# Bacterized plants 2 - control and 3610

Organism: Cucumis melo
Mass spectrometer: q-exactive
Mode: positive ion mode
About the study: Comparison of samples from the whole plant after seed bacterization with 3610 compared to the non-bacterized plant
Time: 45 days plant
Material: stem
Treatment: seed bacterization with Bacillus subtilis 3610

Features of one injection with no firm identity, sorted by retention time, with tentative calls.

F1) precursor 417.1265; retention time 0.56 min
Large (30-100%): m/z 417.126 [C16H25N4O5S2+ (precursor)]	372.105 [C15H22N3O4S2+ (loss of CH3NO)]	219.080	296.105	126.037 [C6H8NS+]	400.101 [C16H22N3O5S2+ (loss of NH3)]
Medium (5-30%): m/z 134.081 [C5H12NO3+]	250.118 [C12H16N3O3+ (loss of C4H9NO2S2)]	199.054	217.064	264.134 [C13H18N3O3+ (loss of C3H7NO2S2)]	154.033 [C7H8NOS+]	139.087 [C7H11N2O+]	316.133 [C13H22N3O4S+ (loss of C3H3NOS)]	320.075	204.114 [C11H14N3O+]	292.079 [C10H18N3O3S2+ (loss of C6H7NO2)]	177.999 [C5H8NO2S2+]
Annotation: Ion C16H25N4O5S2+, likely [M+H]+ of C16H24N4O5S2; structure open. (p = 0.86)

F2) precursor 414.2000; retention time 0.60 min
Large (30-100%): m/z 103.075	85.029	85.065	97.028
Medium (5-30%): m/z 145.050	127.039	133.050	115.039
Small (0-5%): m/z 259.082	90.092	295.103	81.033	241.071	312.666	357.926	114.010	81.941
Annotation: Fragments with one fitting formula: 145.050 C6H9O4+, 133.050 C5H9O4+, 127.039 C6H7O3+, 115.039 C5H7O3+, 103.075 C5H11O2+, 97.028 C5H5O2+, 85.065 C5H9O+, 85.029 C4H5O2+.

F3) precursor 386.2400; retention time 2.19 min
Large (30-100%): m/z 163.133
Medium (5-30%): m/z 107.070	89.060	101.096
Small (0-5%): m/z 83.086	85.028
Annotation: Fragments with one fitting formula: 163.133 C8H19O3+, 107.070 C4H11O3+, 101.096 C6H13O+, 89.060 C4H9O2+. Commonly read as 89.060 (polyethylene glycol unit), though other structures fit.

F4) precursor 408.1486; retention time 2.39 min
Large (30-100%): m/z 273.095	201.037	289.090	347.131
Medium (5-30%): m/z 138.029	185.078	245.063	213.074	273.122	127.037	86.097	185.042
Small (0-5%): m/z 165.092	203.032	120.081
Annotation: Tentative formulas, best first: C14H27NNaO11+ (score 0.67, explains 96%). Top candidate: [M+Na]+ of C14H27NO11. Under C14H27NNaO11+: fragment formulas: 347.131 C13H24NaO9+, 289.090 C10H18NaO8+, 273.095 C10H18NaO7+, 245.063 C8H14NaO7+, 213.074 C8H14NaO5+, 201.037 C6H10NaO6+, 185.078 C7H14NaO4+, 185.042 C6H10NaO5+, 127.037 C4H8NaO3+, 86.097 C5H12N+.

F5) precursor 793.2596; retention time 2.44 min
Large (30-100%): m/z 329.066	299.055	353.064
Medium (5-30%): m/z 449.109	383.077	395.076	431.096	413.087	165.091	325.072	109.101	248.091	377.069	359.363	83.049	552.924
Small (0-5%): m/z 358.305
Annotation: Fragments with one fitting formula: 109.101 C8H13+, 83.049 C5H7O+.

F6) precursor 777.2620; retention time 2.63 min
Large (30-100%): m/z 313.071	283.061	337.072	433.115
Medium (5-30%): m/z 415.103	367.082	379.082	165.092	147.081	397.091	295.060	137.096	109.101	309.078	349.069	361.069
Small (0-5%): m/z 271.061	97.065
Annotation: Fragments with one fitting formula: 165.092 C10H13O2+, 137.096 C9H13O+, 109.101 C8H13+.

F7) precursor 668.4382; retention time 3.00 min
Large (30-100%): m/z 353.248 [C24H33O2+]	389.268 [C24H37O4+]	371.258 [C24H35O3+]
Medium (5-30%): m/z 173.133 [C13H17+]	219.139 [C14H19O2+]	83.086 [C6H11+]	335.237 [C24H31O+]	179.143 [C12H19O+]	109.101 [C8H13+]	237.149 [C14H21O3+]	83.049 [C5H7O+]	151.112 [C10H15O+]	107.086 [C8H11+]	175.148 [C13H19+]	325.252 [C23H33O+]	269.189	295.206 [C21H27O+]	85.029 [C4H5O2+]
Annotation: Ion C36H62NO10+, likely [M+NH4]+ of C36H58O10; structure open. Likely class: Steroids and steroid derivatives. (p = 0.90)

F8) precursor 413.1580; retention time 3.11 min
Large (30-100%): m/z 413.158 [C21H26NaO7+ (precursor)]
Medium (5-30%): m/z 202.060 [C10H11NaO3+•]	381.872	267.120 [C12H20NaO5+ (loss of C9H6O2)]	374.722
Small (0-5%): m/z 132.829	199.893
Annotation: Ion C21H26NaO7+, likely [M+Na]+ of C21H26O7; structure open. (p = 0.74).
Structure candidates for C21H26O7 [M+Na]+, most likely first: CC=Cc1cc(O)c(OC(C)C(O)c2cc(OC)c(O)c(OC)c2)c(OC)c1, p=0.14; COc1cc(C=CCO)ccc1OC(C)C(O)c1cc(OC)c(O)c(OC)c1 (in silico), p=0.03; not listed, p=0.83

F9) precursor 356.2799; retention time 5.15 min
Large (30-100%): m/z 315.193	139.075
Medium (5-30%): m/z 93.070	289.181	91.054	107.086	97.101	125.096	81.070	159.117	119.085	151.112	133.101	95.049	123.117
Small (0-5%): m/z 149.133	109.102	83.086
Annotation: Ion formula probably C20H38NO4+. Some main peaks are unassigned, so the spectrum may be mixed.

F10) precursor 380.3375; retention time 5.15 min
Large (30-100%): m/z 89.060	363.310 [C20H43O5+ (loss of NH3)]	133.086	195.123 [C8H19O5+ (loss of C12H27N)]
Medium (5-30%): m/z 85.101 [C6H13+]	209.153 [C13H21O2+ (loss of C7H25NO3)]	339.157	81.070 [C6H9+]	109.101 [C8H13+]	177.126	177.112	173.119	93.070 [C7H9+]
Small (0-5%): m/z 111.116 [C8H15+]	82.070	121.146
Annotation: [M+NH4]+ of C20H42O5; probably 3,6,9,12-Tetraoxatetracosan-1-ol, CCCCCCCCCCCCOCCOCCOCCOCCO or a near isomer. Likely class: Organooxygen compounds. (p = 0.80).
Structure candidates for C20H42O5 [M+NH4]+, most likely first: 3,6,9,12-Tetraoxatetracosan-1-ol, CCCCCCCCCCCCOCCOCCOCCOCCO, p=0.80; 2-[2-[2-[2-(3-methylundecoxy)ethoxy]ethoxy]ethoxy]ethanol, CCCCCCCCC(C)CCOCCOCCOCCOCCO, p=0.06; not listed, p=0.14

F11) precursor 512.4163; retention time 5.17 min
Large (30-100%): m/z 89.060 [C4H9O2+]	133.086 [C6H13O3+]
Medium (5-30%): m/z 177.112 [C8H17O4+]	495.392	85.101 [C6H13+]	327.201 [C14H31O8+ (loss of C12H27N)]	257.248 [C16H33O2+]
Small (0-5%): m/z 97.101	117.091	227.201	113.132	168.048	111.117	220.242	92.861	87.044
Annotation: [M+NH4]+ of C26H54O8; probably Dodecylheptaglycol, CCCCCCCCCCCCOCCOCCOCCOCCOCCOCCOCCO or a near isomer. Likely class: Organooxygen compounds. (p = 0.70).
Structure candidates for C26H54O8 [M+NH4]+, most likely first: Dodecylheptaglycol, CCCCCCCCCCCCOCCOCCOCCOCCOCCOCCOCCO, p=0.70; not listed, p=0.30

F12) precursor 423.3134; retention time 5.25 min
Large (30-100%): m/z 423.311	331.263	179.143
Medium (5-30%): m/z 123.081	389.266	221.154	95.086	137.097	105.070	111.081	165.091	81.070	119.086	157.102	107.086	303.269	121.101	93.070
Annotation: Fragments with one fitting formula: 157.102 C12H13+, 137.097 C9H13O+, 123.081 C8H11O+, 121.101 C9H13+, 119.086 C9H11+, 111.081 C7H11O+, 107.086 C8H11+, 105.070 C8H9+, 95.086 C7H11+, 93.070 C7H9+, 81.070 C6H9+.

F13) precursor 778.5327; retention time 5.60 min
Large (30-100%): m/z 184.073
Medium (5-30%): m/z 589.446	277.180 [C17H25O3+]	86.097 [C5H12N+]	137.060 [C8H9O2+]	125.000	621.472
Small (0-5%): m/z 295.190 [C17H27O4+]	231.174	249.185	111.044	203.180	81.070	147.117	109.101	95.085	778.538 [C42H78NNaO8P+ (precursor)]	146.982
Annotation: Composition C42H78NNaO8P+; not identified further. Likely class: Glycerophospholipids. A better scan would help confirm this. (p = 0.91)

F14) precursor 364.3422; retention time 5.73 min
Large (30-100%): m/z 89.060	151.097 [C6H15O4+]
Medium (5-30%): m/z 133.086	347.316 [C20H43O4+ (loss of NH3)]	85.101 [C6H13+]
Small (0-5%): m/z 345.217
Annotation: [M+NH4]+ of C20H42O4; a weak lead is 2-[2-(2-tetradecoxyethoxy)ethoxy]ethanol, CCCCCCCCCCCCCCOCCOCCOCCO or something close to it. Likely class: Organooxygen compounds. (p = 0.61).
Structure candidates for C20H42O4 [M+NH4]+, most likely first: 2-[2-(2-tetradecoxyethoxy)ethoxy]ethanol, CCCCCCCCCCCCCCOCCOCCOCCO, p=0.61; not listed, p=0.39

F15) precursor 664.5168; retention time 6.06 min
Large (30-100%): m/z 81.070	95.086	337.274	293.210	93.070	133.101	121.101	79.054	107.086	105.070	109.101
Medium (5-30%): m/z 91.054	159.117	119.085	259.206	147.117	161.132	83.086
Annotation: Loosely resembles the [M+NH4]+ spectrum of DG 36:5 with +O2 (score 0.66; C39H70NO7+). Tentative formulas, best first: C39H70NO7+ (score 0.61, explains 97%). Top candidate: [M+H]+ of C39H69NO7. Under C39H70NO7+: fragments: 337.274 C21H37O3+, 293.210 C18H29O3+, 259.206 C18H27O+, 161.132 C12H17+, 159.117 C12H15+, 147.117 C11H15+, 133.101 C10H13+, 121.101 C9H13+, 119.085 C9H11+, 109.101 C8H13+, 107.086 C8H11+, 105.070 C8H9+, 95.086 C7H11+, 93.070 C7H9+, 91.054 C7H7+, 83.086 C6H11+, 81.070 C6H9+, 79.054 C6H7+.

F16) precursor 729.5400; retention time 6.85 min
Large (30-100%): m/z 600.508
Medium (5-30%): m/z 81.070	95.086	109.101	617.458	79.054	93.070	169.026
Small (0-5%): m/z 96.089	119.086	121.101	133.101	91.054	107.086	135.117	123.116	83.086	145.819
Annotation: Fragments with one fitting formula: 109.101 C8H13+, 95.086 C7H11+, 93.070 C7H9+, 81.070 C6H9+, 79.054 C6H7+.
